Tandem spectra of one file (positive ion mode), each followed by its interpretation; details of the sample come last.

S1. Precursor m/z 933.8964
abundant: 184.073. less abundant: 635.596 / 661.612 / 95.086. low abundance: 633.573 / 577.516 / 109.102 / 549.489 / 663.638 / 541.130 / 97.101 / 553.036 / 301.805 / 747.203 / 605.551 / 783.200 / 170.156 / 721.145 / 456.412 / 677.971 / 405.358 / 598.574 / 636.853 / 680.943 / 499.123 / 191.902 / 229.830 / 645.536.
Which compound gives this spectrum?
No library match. No confident formula. Fragments with one fitting formula: 109.102 C8H13+, 97.101 C7H13+, 95.086 C7H11+. Retention 4387 s.

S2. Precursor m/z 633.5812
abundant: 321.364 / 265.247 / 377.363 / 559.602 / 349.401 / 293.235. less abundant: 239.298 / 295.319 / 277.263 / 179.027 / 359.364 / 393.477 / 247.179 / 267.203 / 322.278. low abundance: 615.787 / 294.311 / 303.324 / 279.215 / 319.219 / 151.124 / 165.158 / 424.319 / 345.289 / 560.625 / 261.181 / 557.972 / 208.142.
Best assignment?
Best ion formula, uncertain: C41H77O4+. This scan alone may not settle the call. Retention 4378 s.

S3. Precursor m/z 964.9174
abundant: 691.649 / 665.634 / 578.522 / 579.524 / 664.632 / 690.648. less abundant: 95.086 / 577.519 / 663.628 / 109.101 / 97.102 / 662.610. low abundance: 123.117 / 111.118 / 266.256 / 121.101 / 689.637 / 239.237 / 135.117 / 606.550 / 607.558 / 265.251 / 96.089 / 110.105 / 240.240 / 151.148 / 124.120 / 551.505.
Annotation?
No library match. No confident formula. Fragments with one fitting formula: 151.148 C11H19+, 135.117 C10H15+, 123.117 C9H15+, 121.101 C9H13+, 111.118 C8H15+, 109.101 C8H13+, 97.102 C7H13+, 95.086 C7H11+. Retention 4395 s.

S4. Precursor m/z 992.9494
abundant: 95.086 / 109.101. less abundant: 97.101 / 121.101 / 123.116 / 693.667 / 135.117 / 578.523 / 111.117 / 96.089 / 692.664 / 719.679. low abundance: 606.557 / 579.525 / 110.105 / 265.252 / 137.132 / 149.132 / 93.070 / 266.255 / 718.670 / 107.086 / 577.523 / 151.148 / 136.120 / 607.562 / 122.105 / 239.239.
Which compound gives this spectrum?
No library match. No confident formula. Fragments with one fitting formula: 151.148 C11H19+, 149.132 C11H17+, 137.132 C10H17+, 135.117 C10H15+, 123.116 C9H15+, 121.101 C9H13+, 111.117 C8H15+, 109.101 C8H13+, 107.086 C8H11+, 97.101 C7H13+, 95.086 C7H11+, 93.070 C7H9+. Retention 4428 s.

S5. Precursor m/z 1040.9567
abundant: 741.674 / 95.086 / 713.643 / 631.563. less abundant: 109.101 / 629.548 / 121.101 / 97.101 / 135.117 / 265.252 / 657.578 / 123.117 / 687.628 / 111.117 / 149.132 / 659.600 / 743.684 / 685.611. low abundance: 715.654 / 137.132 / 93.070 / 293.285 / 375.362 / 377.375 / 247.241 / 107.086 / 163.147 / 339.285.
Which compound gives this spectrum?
Best ion formula, uncertain: C67H126NO6+. Retention 4392 s.
Peak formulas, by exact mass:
  741.674 C49H89O4+
  713.643 C47H85O4+
  687.628 C45H83O4+
  685.611 C45H81O4+
  659.600 C43H79O4+
  631.563 C41H75O4+
  629.548 C41H73O4+
  375.362 C26H47O+
  293.285 C20H37O+
  265.252 C18H33O+
  247.241 C18H31+
  163.147 C12H19+
  149.132 C11H17+
  137.132 C10H17+
  135.117 C10H15+
  123.117 C9H15+
  121.101 C9H13+
  111.117 C8H15+
  109.101 C8H13+
  107.086 C8H11+
  97.101 C7H13+
  95.086 C7H11+
  93.070 C7H9+

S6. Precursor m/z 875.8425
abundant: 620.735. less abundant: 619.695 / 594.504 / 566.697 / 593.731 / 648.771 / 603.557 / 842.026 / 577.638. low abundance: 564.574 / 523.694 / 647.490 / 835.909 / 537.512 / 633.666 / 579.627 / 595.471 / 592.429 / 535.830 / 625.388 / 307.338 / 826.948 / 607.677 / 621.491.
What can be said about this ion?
Best ion formula, uncertain: C57H111O5+. This scan alone may not settle the call. Retention 4389 s.

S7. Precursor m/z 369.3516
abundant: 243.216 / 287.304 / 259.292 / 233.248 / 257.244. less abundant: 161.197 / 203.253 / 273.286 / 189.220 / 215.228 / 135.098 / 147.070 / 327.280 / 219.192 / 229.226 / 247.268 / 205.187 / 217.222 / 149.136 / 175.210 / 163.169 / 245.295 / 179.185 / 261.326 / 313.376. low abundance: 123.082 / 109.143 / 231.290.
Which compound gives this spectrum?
The ion is C27H45+. This scan alone may not settle the call. Some main peaks are unassigned, so the spectrum may be mixed. Retention 4397 s.

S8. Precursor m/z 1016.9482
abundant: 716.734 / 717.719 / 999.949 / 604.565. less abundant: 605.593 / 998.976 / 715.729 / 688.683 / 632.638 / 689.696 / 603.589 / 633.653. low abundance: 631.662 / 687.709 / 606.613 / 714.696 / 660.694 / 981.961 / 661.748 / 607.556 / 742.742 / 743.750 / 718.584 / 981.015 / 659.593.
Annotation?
Best ion formula, uncertain: C65H124NO6+. The selected precursor is its M+2 isotope peak. Retention 4389 s.

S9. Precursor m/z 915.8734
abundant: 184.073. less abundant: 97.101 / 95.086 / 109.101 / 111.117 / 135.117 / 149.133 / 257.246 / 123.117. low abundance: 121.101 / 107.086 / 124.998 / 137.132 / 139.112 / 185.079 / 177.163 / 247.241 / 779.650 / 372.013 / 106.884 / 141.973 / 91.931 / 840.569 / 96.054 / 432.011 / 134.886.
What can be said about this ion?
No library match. No confident formula. Fragments with one fitting formula: 149.133 C11H17+, 139.112 C9H15O+, 137.132 C10H17+, 135.117 C10H15+, 123.117 C9H15+, 121.101 C9H13+, 111.117 C8H15+, 109.101 C8H13+, 107.086 C8H11+, 97.101 C7H13+, 95.086 C7H11+. Retention 4408 s.

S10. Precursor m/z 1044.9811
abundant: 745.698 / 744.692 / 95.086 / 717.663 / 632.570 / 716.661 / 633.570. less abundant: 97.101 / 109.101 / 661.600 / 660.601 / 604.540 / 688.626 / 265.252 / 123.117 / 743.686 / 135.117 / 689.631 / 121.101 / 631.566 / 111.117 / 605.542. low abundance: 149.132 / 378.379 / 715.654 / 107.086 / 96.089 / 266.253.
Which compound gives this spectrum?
Best ion formula, uncertain: C67H128NO6+. The selected precursor is its M+2 isotope peak. (p = 0.71). Retention 4423 s.

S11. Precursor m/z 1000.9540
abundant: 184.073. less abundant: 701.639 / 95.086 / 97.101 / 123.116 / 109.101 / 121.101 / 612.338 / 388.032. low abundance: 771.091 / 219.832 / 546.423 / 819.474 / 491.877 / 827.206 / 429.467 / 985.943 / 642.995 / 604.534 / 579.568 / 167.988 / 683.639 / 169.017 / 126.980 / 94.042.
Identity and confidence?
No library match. No confident formula. Fragments with one fitting formula: 123.116 C9H15+, 121.101 C9H13+, 109.101 C8H13+, 97.101 C7H13+, 95.086 C7H11+. Retention 4432 s.

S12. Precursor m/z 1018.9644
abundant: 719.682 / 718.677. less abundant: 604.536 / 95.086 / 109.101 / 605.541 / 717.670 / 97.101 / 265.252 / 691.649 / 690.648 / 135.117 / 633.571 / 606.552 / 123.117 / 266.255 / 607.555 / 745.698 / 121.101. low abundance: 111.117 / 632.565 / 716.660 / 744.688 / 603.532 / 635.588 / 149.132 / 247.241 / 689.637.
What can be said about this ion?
The ion is C65H126NO6+. Likely class: Glycerolipids. The selected precursor is its M+2 isotope peak. (p = 0.92). Retention 4427 s.

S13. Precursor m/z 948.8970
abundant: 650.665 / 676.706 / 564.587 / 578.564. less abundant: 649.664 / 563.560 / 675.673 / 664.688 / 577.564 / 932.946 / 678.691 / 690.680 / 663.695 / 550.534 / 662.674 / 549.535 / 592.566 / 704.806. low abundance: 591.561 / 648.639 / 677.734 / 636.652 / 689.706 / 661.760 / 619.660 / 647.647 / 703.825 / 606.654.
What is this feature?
Best ion formula, uncertain: C60H118NO6+. Retention 4382 s.

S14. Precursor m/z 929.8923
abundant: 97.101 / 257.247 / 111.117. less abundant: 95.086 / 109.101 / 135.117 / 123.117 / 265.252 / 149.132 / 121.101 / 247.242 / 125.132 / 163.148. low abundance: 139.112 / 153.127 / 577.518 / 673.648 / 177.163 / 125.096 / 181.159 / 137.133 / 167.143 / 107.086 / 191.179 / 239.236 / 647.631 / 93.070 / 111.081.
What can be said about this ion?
Ion C61H117O5+, likely [M+H]+ of C61H116O5; structure open. (p = 0.81). Retention 4414 s.
Peak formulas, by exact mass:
  673.648 C45H85O3+
  647.631 C43H83O3+
  577.518 C37H69O4+
  265.252 C18H33O+
  257.247 C16H33O2+
  247.242 C18H31+
  239.236 C16H31O+
  191.179 C14H23+
  181.159 C12H21O+
  177.163 C13H21+
  167.143 C11H19O+
  163.148 C12H19+
  153.127 C10H17O+
  149.132 C11H17+
  139.112 C9H15O+
  137.133 C10H17+
  135.117 C10H15+
  125.132 C9H17+
  125.096 C8H13O+
  123.117 C9H15+
  121.101 C9H13+
  111.117 C8H15+
  111.081 C7H11O+
  109.101 C8H13+
  107.086 C8H11+
  97.101 C7H13+
  95.086 C7H11+
  93.070 C7H9+

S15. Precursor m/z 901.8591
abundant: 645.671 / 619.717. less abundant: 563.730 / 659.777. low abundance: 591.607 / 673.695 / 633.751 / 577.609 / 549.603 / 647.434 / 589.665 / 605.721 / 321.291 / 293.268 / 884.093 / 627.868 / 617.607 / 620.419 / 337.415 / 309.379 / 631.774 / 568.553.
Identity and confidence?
The ion is C59H113O5+. This scan alone may not settle the call. Retention 4384 s.

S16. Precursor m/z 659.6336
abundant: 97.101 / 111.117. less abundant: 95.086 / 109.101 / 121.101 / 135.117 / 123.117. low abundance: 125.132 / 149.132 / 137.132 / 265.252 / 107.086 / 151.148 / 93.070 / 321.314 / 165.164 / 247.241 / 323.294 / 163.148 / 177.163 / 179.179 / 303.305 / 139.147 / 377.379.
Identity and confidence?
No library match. Tentative formulas, best first: C44H83O3+ 0.78. If C44H83O3+: peaks explained: 321.314 C22H41O+, 265.252 C18H33O+, 151.148 C11H19+, 149.132 C11H17+, 137.132 C10H17+, 135.117 C10H15+, 125.132 C9H17+, 123.117 C9H15+, 121.101 C9H13+, 111.117 C8H15+, 109.101 C8H13+, 107.086 C8H11+, 97.101 C7H13+, 95.086 C7H11+, 93.070 C7H9+. Retention 4403 s.

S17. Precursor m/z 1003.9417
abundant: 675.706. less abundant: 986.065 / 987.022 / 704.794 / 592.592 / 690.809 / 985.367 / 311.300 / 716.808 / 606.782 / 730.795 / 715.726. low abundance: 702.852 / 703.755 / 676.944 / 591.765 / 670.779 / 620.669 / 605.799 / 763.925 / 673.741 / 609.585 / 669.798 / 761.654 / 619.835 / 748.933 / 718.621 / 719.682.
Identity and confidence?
Best ion formula, uncertain: C64H124NO6+. The selected precursor is its M+1 isotope peak. Retention 4403 s.

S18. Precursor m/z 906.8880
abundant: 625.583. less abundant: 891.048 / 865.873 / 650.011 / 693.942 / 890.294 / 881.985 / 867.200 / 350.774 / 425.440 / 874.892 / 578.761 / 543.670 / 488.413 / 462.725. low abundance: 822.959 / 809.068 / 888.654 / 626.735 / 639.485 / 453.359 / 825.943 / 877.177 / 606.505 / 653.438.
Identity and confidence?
Best ion formula, uncertain: C58H116NO5+. This scan alone may not settle the call. Retention 4402 s.

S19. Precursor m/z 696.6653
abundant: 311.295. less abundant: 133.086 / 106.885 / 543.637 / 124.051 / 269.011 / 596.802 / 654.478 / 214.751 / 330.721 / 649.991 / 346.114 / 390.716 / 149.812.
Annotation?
Best ion formula, uncertain: C47H86NO2+. This scan alone may not settle the call. Retention 4411 s.

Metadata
Source: Homo sapiens
Mass spectrometer: LTQ Orbitrap Velos
Study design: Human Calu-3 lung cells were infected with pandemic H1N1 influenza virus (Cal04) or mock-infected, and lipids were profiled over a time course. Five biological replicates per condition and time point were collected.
Time: 12 h
Material: cultured lung cells, lipid extract
Method: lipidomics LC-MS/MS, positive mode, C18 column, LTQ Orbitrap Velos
Treatment: pandemic H1N1 influenza virus (Cal04)
Extract: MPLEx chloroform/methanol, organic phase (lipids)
Strain: Calu-3
Dataset: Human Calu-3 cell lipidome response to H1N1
Tags: omics, lipidomics, H7N9
